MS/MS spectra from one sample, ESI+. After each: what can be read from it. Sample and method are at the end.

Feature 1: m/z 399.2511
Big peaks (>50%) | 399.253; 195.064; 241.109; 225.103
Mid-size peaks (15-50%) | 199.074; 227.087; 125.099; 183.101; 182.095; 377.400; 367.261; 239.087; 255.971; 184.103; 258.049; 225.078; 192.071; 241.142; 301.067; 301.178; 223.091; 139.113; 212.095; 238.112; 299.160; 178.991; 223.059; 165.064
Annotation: Best ion formula, uncertain: C18H40O7P+. The call may need more than this one scan. Much of the strong signal is not assigned to this ion. RT = 87 s

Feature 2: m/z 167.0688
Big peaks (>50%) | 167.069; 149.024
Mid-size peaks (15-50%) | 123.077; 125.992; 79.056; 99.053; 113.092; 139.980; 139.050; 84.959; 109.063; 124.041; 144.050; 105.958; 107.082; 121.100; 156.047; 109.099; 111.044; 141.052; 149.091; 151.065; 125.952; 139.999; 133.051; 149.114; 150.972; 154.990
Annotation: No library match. No formula scored well. By mass alone: 139.050 C6H7N2O2+. RT = 139 s

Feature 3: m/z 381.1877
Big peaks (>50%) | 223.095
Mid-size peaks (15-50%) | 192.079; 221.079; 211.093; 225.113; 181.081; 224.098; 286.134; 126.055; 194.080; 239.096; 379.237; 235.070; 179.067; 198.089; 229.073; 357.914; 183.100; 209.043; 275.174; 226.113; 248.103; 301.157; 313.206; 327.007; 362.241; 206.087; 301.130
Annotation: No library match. No formula scored well. RT = 140 s

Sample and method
Listed for the study as a whole: Homo sapiens, environmental samples
MS platform: maXis
Preparation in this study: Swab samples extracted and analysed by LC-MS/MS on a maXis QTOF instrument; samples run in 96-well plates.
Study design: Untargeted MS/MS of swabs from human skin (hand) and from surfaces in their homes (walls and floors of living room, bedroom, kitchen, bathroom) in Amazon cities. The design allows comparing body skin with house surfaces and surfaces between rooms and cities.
Material: house wall surface
Study: Amazon skin and environmental samples
Accession: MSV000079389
